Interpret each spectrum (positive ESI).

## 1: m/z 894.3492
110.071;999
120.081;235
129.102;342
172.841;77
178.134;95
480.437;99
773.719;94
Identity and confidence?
By mass alone: 129.102 C6H13N2O+, 120.081 C8H10N+, 110.071 C5H8N3+. The spectrum may be mixed. It comes off at 14.1 min. CE 50.

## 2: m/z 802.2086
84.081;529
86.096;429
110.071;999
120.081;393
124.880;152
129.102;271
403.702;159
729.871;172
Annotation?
By mass alone: 129.102 C6H13N2O+, 110.071 C5H8N3+, 86.096 C5H12N+, 84.081 C5H10N+. The spectrum may be mixed. It comes off at 14.5 min. CE 50.

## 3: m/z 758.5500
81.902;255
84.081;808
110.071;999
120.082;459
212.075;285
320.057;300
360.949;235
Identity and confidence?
By mass alone: 110.071 C5H8N3+, 84.081 C5H10N+. The spectrum may be mixed. It comes off at 14.1 min. CE 50.

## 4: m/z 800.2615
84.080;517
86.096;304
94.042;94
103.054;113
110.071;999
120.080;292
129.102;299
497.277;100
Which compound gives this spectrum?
By mass alone: 129.102 C6H13N2O+, 120.080 C8H10N+, 110.071 C5H8N3+, 103.054 C8H7+, 86.096 C5H12N+, 84.080 C5H10N+. The spectrum may be mixed. It comes off at 14.5 min. CE 50.

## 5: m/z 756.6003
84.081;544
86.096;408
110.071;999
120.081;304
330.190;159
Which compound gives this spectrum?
By mass alone: 120.081 C8H10N+, 110.071 C5H8N3+, 86.096 C5H12N+, 84.081 C5H10N+. It comes off at 14.1 min. CE 50.

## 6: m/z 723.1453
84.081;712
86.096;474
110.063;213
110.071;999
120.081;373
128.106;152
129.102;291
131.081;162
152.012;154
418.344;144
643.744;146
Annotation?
By mass alone: 131.081 C5H11N2O2+, 129.102 C6H13N2O+, 128.106 C7H14NO+, 120.081 C8H10N+, 110.071 C5H8N3+, 86.096 C5H12N+, 84.081 C5H10N+. The spectrum may be mixed. It comes off at 14.8 min. CE 50.

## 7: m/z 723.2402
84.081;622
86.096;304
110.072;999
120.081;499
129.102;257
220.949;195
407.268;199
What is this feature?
By mass alone: 129.102 C6H13N2O+, 120.081 C8H10N+, 86.096 C5H12N+, 84.081 C5H10N+. The spectrum may be mixed. It comes off at 14.4 min. CE 50.

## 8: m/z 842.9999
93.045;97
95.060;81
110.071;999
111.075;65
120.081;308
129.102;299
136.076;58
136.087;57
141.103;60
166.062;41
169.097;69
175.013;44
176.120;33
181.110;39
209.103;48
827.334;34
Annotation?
By mass alone: 169.097 C8H13N2O2+, 141.103 C7H13N2O+, 136.076 C8H10NO+, 129.102 C6H13N2O+, 120.081 C8H10N+, 110.071 C5H8N3+, 95.060 C5H7N2+, 93.045 C5H5N2+. It comes off at 14.8 min. CE 50.

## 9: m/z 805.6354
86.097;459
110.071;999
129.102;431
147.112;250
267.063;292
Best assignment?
By mass alone: 129.102 C6H13N2O+, 110.071 C5H8N3+, 86.097 C5H12N+. It comes off at 14.2 min. CE 50.

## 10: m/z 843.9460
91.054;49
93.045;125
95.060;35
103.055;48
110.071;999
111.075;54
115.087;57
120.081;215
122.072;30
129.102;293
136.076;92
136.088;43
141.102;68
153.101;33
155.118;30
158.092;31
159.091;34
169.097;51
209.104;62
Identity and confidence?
By mass alone: 169.097 C8H13N2O2+, 141.102 C7H13N2O+, 136.076 C8H10NO+, 129.102 C6H13N2O+, 120.081 C8H10N+, 115.087 C5H11N2O+, 110.071 C5H8N3+, 93.045 C5H5N2+. The spectrum may be mixed. It comes off at 14.5 min. CE 50.

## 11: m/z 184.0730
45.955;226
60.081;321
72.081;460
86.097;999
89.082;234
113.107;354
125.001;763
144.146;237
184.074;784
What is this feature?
Composition C5H15NO4P+; not identified further. This scan alone may not settle the call. It comes off at 14.7 min. CE 50.
Peaks: m/z 60.081 C3H10N+ loss of C2H5O4P; m/z 72.081 C4H10N+ loss of CH5O4P; m/z 86.097 C5H12N+ loss of H3PO4; m/z 125.001 C2H6O4P+ loss of C3H9N; m/z 184.074 C5H15NO4P+ (precursor)

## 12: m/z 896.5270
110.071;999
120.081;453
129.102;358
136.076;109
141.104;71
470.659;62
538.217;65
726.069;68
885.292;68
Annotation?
By mass alone: 136.076 C8H10NO+, 129.102 C6H13N2O+, 120.081 C8H10N+, 110.071 C5H8N3+. The spectrum may be mixed. It comes off at 14.3 min. CE 50.

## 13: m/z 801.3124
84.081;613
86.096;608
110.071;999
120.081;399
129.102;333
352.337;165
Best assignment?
By mass alone: 129.102 C6H13N2O+, 120.081 C8H10N+, 110.071 C5H8N3+, 86.096 C5H12N+, 84.081 C5H10N+. It comes off at 14.6 min. CE 50.

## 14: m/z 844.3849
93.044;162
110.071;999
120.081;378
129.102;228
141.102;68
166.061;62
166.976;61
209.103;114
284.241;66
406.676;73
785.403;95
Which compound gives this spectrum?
By mass alone: 141.102 C7H13N2O+, 129.102 C6H13N2O+, 120.081 C8H10N+, 110.071 C5H8N3+, 93.044 C5H5N2+. The spectrum may be mixed. It comes off at 14.1 min. CE 50.

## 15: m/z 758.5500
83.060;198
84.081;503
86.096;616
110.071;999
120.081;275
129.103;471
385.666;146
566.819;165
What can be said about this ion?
By mass alone: 120.081 C8H10N+, 110.071 C5H8N3+, 86.096 C5H12N+, 84.081 C5H10N+, 83.060 C4H7N2+. It comes off at 14.8 min. CE 50.

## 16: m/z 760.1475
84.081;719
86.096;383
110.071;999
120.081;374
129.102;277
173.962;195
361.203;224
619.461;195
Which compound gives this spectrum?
By mass alone: 129.102 C6H13N2O+, 110.071 C5H8N3+, 86.096 C5H12N+, 84.081 C5H10N+. It comes off at 14.3 min. CE 50.

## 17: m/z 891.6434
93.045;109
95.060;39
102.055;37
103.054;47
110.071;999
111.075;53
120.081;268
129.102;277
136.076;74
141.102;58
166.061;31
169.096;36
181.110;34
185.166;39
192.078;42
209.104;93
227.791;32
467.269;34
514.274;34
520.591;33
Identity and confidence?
By mass alone: 141.102 C7H13N2O+, 136.076 C8H10NO+, 129.102 C6H13N2O+, 120.081 C8H10N+, 110.071 C5H8N3+, 93.045 C5H5N2+. It comes off at 14.2 min. CE 50.

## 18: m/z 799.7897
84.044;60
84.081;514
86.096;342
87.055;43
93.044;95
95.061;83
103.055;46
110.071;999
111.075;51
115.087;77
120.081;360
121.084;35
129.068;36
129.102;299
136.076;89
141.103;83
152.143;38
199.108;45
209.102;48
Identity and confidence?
By mass alone: 141.103 C7H13N2O+, 136.076 C8H10NO+, 129.102 C6H13N2O+, 120.081 C8H10N+, 115.087 C5H11N2O+, 110.071 C5H8N3+, 95.061 C5H7N2+, 93.044 C5H5N2+, 86.096 C5H12N+, 84.081 C5H10N+, 84.044 C4H6NO+. The spectrum may be mixed. It comes off at 14.6 min. CE 50.

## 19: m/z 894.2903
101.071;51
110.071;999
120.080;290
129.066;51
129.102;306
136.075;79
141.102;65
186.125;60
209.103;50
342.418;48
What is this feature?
By mass alone: 141.102 C7H13N2O+, 136.075 C8H10NO+, 129.102 C6H13N2O+, 129.066 C5H9N2O2+, 120.080 C8H10N+, 110.071 C5H8N3+, 101.071 C4H9N2O+. The spectrum may be mixed. It comes off at 14.5 min. CE 50.

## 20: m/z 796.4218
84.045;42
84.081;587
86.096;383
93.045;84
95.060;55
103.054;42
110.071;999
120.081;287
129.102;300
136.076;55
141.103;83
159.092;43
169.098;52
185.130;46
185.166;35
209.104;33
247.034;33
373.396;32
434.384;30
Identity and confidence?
By mass alone: 136.076 C8H10NO+, 129.102 C6H13N2O+, 120.081 C8H10N+, 110.071 C5H8N3+, 95.060 C5H7N2+, 93.045 C5H5N2+, 86.096 C5H12N+, 84.081 C5H10N+. It comes off at 14.8 min. CE 50.

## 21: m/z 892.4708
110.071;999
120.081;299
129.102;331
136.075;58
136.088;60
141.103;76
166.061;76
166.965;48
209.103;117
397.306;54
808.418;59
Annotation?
By mass alone: 141.103 C7H13N2O+, 136.075 C8H10NO+, 129.102 C6H13N2O+, 120.081 C8H10N+, 110.071 C5H8N3+. The spectrum may be mixed. It comes off at 14.2 min. CE 50.

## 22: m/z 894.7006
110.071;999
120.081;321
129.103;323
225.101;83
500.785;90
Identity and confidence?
By mass alone: 120.081 C8H10N+, 110.071 C5H8N3+. The spectrum may be mixed. It comes off at 14.3 min. CE 50.

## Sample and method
Organism or sample type: Homo sapiens (uninfected)
Acquired on: Thermo Orbitrap Exploris 240
Health: uninfected
Time: 12 h
Dose: 41 µM
Material: red blood cells
Sample: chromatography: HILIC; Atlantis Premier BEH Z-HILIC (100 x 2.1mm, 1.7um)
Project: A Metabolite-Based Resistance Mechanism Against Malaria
